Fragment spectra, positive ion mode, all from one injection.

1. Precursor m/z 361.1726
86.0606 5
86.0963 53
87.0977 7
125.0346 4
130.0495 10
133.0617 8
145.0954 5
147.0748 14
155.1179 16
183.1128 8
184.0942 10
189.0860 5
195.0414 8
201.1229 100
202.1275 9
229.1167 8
Best ion formula, uncertain: C14H25N4O7+. This scan alone may not settle the call. Confidence 0.69. Eluted at 0.8 min.
Chance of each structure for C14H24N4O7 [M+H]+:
0.10 Asp-Leu-Asn, CC(C)CC(NC(=O)C(N)CC(=O)O)C(=O)NC(CC(N)=O)C(=O)O
0.90 other

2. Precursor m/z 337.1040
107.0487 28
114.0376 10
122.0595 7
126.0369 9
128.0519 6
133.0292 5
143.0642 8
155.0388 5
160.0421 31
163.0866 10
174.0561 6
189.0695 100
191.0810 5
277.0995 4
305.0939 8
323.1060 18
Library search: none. Ranked ion formulas (unconfirmed): C16H21N2O2S2+ (71% of fragment height). Eluted at 1.0 min.

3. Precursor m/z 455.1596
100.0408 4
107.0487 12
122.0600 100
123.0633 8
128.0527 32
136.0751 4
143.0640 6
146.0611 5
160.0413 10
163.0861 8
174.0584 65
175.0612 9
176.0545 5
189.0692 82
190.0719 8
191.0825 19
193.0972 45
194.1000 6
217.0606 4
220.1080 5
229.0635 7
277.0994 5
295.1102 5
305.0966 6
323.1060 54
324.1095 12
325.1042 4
Ion C19H27N4O7S+, likely [M+H]+ of C19H26N4O7S; structure open. Confidence 0.82. Eluted at 1.0 min.
Chance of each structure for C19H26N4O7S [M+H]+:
0.10 CC(N)C(=O)NC(C(=O)NC(C(=O)O)C1NC(C(=O)O)C(C)(C)S1)c1ccc(O)cc1 (in silico)
0.90 other

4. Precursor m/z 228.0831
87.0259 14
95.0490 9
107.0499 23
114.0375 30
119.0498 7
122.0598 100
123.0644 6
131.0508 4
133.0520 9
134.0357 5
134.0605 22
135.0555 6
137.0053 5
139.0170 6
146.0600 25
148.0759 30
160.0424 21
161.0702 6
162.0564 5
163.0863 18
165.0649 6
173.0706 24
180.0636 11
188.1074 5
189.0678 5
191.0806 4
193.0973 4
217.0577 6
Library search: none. No confident formula. Eluted at 1.0 min.

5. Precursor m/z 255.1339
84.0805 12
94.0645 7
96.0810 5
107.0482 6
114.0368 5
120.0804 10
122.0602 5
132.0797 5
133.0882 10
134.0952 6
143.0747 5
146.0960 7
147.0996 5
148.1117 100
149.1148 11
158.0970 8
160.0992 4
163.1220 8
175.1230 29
Ion C12H19N2O4+, likely [M+H]+ of C12H18N2O4; structure open. Confidence 0.89. Eluted at 1.1 min.
Chance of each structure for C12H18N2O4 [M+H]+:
0.30 pyrraline, NC(CCCCn1c(C=O)ccc1CO)C(=O)O
0.70 other

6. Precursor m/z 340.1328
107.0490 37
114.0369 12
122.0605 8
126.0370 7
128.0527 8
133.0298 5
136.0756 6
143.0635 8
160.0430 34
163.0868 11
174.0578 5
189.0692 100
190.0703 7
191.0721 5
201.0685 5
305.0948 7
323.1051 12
Assigned ions: 323.1051 C15H19N2O4S+, 189.0692 C7H13N2O2S+, 163.0868 C9H11N2O+, 160.0430 C6H10NO2S+, 114.0369 C5H8NS+, 107.0490 C7H7O+. Tentatively CC1(C)SC(CNC(=O)C(N)c2ccc(O)cc2)NC1C(=O)O (C15H21N3O4S, [M+H]+). Confidence 0.63. Eluted at 1.3 min.
Chance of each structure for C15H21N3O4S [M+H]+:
0.63 CC1(C)SC(CNC(=O)C(N)c2ccc(O)cc2)NC1C(=O)O
0.37 other

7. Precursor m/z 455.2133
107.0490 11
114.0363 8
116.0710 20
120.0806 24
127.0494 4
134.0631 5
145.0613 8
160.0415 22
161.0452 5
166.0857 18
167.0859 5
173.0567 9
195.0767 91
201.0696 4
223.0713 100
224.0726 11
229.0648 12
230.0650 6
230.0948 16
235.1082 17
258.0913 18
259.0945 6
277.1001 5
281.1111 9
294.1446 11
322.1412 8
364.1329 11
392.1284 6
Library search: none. No confident formula. Low-mass fragments fit 120.0806 C8H10N+, 116.0710 C5H10NO2+, 107.0490 C7H7O+. Possible markers: 120.0806 (phenylalanine immonium). Eluted at 2.5 min.

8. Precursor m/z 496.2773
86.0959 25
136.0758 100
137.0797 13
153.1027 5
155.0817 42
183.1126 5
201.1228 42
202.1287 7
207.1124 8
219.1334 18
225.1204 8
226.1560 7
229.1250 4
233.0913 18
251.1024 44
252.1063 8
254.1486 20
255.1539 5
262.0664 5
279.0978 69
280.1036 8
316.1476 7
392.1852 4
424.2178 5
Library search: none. Ranked ion formulas (unconfirmed): C23H38N5O7+ (94% of fragment height). Low-mass fragments fit 155.0817 C7H11N2O2+, 136.0758 C8H10NO+, 86.0959 C5H12N+. Possible markers: 136.0758 (tyrosine immonium), 86.0959 (leucine or isoleucine immonium). Eluted at 2.5 min.

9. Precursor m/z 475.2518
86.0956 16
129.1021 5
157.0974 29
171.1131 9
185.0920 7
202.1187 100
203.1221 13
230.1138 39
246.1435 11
Fragments: 230.1138 C9H16N3O4+, 202.1187 C8H16N3O3+, 185.0920 C8H13N2O3+, 171.1131 C8H15N2O2+, 157.0974 C7H13N2O2+, 86.0956 C5H12N+. Best ion formula, uncertain: C19H35N6O8+. Confidence 0.54. Eluted at 2.5 min.

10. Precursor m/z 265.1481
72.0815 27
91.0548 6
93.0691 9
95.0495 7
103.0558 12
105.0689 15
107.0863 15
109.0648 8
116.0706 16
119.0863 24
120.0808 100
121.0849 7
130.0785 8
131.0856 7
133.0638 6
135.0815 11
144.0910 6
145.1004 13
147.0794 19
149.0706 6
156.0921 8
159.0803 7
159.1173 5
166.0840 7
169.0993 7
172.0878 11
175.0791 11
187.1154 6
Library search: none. No confident formula. Low-mass fragments fit 159.1173 C12H15+, 131.0856 C10H11+, 120.0808 C8H10N+, 91.0548 C7H7+. Possible markers: 120.0808 (phenylalanine immonium). Eluted at 2.6 min.

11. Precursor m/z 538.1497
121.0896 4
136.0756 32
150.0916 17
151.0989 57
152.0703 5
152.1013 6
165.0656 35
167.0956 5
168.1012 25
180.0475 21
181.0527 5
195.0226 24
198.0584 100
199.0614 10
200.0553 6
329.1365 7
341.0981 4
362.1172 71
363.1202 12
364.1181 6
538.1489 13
Best ion formula, uncertain: C23H28N3O10S+. Confidence 0.58. Eluted at 2.7 min.

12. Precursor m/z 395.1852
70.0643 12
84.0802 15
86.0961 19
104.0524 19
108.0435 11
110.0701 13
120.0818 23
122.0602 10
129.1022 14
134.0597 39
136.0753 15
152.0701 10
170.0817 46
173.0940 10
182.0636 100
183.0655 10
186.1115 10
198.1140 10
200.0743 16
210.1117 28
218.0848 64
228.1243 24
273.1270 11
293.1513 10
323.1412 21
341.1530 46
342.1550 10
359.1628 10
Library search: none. Ranked ion formulas (unconfirmed): C16H31N2O7S+ (80% of fragment height). Losses from the precursor: 3 H2O to 341.1530. Low-mass fragments fit 170.0817 C8H12NO3+, 129.1022 C6H13N2O+, 122.0602 C7H8NO+, 86.0961 C5H12N+, 84.0802 C5H10N+. Possible markers: 86.0961 (leucine or isoleucine immonium). Eluted at 2.7 min.

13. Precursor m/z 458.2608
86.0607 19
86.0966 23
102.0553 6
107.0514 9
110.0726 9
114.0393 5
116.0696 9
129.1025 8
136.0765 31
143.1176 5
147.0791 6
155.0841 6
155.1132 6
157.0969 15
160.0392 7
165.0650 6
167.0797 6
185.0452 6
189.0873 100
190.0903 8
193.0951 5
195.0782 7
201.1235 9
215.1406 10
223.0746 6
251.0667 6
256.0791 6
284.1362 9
Fragment formulas: 189.0873 C7H13N2O4+, 136.0765 C8H10NO+, 86.0966 C5H12N+, 86.0607 C4H8NO+. Best ion formula, uncertain: C20H36N5O7+. Confidence 0.52. Eluted at 2.7 min.

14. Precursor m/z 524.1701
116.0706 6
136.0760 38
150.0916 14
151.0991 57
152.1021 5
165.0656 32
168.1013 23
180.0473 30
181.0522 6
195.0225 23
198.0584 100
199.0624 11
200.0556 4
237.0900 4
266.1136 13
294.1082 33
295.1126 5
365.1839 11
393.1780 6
Main product ions: 294.1082 C13H16N3O5+, 198.0584 C9H12NO2S+, 180.0473 C9H10NOS+, 168.1013 C9H14NO2+, 165.0656 C8H9N2O2+, 136.0760 C8H10NO+. Best ion formula, uncertain: C23H30N3O9S+. Confidence 0.65. Eluted at 2.8 min.

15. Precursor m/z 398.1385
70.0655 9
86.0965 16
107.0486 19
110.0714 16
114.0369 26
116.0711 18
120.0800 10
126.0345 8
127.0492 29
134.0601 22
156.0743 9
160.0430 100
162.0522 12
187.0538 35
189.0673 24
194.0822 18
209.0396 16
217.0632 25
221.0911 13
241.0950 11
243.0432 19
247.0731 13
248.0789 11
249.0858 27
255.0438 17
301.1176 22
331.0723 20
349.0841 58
Main product ions: 349.0841 C16H17N2O5S+, 249.0858 C12H13N2O4+, 160.0430 C6H10NO2S+, 127.0492 C5H7N2O2+. Best ion formula, uncertain: C17H24N3O6S+. Confidence 0.70. Eluted at 2.8 min.
Chance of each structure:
0.30 COC(=O)C(NC(=O)C(N)c1ccc(O)cc1)C1NC(C(=O)O)C(C)(C)S1 as [M+H]+
0.07 COC1(NC(=O)Cc2ccccc2O)C(=O)N2C(C(=O)O)C(C)(C)SC21 as [M+NH4]+
0.03 COC1(NC(=O)Cc2cccc(O)c2)C(=O)N2C(C(=O)O)C(C)(C)SC21 as [M+NH4]+
0.03 COC1(NC(=O)COc2ccccc2)C(=O)N2C(C(=O)O)C(C)(C)SC21 as [M+NH4]+
0.57 other

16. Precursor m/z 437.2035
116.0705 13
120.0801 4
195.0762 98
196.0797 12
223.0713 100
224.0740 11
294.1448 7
Main product ions: 294.1448 C14H20N3O4+, 223.0713 C10H11N2O4+, 195.0762 C9H11N2O3+, 116.0705 C5H10NO2+. Best ion formula, uncertain: C20H29N4O7+. Confidence 0.58. Eluted at 2.8 min.

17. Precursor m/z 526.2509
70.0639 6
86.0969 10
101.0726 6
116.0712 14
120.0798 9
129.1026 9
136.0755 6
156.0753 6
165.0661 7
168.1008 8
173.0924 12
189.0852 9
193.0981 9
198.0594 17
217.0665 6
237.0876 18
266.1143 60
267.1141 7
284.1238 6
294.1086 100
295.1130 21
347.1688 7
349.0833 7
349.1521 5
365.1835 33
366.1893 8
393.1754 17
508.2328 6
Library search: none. No confident formula. Low-mass fragments fit 136.0755 C8H10NO+, 129.1026 C6H13N2O+, 116.0712 C5H10NO2+, 86.0969 C5H12N+. Eluted at 2.8 min.

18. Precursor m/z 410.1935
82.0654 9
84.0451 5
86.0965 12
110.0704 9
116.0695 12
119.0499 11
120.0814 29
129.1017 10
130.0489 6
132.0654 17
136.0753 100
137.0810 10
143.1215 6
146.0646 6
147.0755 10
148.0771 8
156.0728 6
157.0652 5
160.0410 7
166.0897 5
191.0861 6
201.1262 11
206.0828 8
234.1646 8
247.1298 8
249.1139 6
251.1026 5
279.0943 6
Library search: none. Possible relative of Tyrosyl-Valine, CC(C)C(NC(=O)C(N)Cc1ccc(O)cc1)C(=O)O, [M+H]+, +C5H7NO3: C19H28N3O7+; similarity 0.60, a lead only. No confident formula. Low-mass fragments fit 132.0654 C5H10NO3+, 120.0814 C8H10N+, 110.0704 C5H8N3+, 86.0965 C5H12N+, 82.0654 C5H8N+. Possible markers: 120.0814 (phenylalanine immonium). Eluted at 2.8 min.

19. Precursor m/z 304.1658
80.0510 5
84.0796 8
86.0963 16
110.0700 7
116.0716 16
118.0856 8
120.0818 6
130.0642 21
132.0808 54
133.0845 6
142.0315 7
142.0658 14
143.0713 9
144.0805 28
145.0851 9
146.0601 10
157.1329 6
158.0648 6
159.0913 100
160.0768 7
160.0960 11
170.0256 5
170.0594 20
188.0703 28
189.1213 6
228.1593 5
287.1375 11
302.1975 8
Peaks explained: 188.0703 C11H10NO2+, 170.0594 C11H8NO+, 159.0913 C10H11N2+, 144.0805 C10H10N+, 132.0808 C9H10N+, 130.0642 C9H8N+. Tentatively tryptophylvaline, CC(C)C(NC(=O)C(N)Cc1c[nH]c2ccccc12)C(=O)O or a related isomer (C16H21N3O3, [M+H]+). Confidence 0.69. Eluted at 2.9 min.
Chance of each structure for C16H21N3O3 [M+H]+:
0.69 tryptophylvaline, CC(C)C(NC(=O)C(N)Cc1c[nH]c2ccccc12)C(=O)O
0.31 other

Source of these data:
Species: Acinonyx jubatus
Acquired on: maXis
Sample metadata: treatment: Special Beef diet; health: healthy; material: feces
Data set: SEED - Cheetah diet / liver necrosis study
